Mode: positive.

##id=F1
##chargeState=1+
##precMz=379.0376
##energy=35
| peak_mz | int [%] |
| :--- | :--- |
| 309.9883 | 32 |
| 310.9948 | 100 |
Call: Reads as inorganic or metal-containing ion. This scan alone may not settle the call. RT = 442 s

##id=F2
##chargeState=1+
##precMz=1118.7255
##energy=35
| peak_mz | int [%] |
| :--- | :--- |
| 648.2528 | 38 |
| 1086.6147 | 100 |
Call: Best ion formula, uncertain: C60H96N9O11+. This ion alone may not settle the call. Much of the strong signal is not assigned to this ion. RT = 448 s

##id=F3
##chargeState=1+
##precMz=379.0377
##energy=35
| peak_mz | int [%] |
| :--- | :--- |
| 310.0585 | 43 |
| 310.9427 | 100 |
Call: Reads as inorganic or metal-containing ion. This scan alone may not settle the call. RT = 440 s

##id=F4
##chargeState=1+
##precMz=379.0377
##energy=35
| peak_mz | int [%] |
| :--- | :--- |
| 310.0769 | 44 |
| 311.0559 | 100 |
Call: Reads as inorganic or metal-containing ion. This scan alone may not settle the call. RT = 445 s

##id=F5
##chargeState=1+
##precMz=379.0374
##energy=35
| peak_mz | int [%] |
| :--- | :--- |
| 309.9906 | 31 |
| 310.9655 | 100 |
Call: Reads as inorganic or metal-containing ion. This scan alone may not settle the call. RT = 444 s

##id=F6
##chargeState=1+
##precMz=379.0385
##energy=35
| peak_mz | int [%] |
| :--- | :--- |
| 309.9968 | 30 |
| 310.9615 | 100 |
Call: Reads as inorganic or metal-containing ion. This scan alone may not settle the call. RT = 447 s

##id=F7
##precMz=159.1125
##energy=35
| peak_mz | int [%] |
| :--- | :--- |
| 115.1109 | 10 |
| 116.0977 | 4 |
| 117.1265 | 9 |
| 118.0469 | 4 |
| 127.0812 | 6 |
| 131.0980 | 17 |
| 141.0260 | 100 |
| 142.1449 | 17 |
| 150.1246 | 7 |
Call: Composition C7H15N2O2+; not identified further. This scan alone may not settle the call. Much of the strong signal is not assigned to this ion. RT = 445 s

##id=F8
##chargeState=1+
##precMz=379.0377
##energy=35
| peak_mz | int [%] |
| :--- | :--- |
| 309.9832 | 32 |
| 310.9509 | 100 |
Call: Reads as inorganic or metal-containing ion. This scan alone may not settle the call. RT = 438 s

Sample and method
Organism listed for the study: Brassica oleracea var. capitata
MS platform: LTQ-FT (Thermo Fisher Scientific)
Sample metadata: tissue: leaf; organism: Brassica oleracea var. capitata; cultivar: Kinkei201gou
Dataset: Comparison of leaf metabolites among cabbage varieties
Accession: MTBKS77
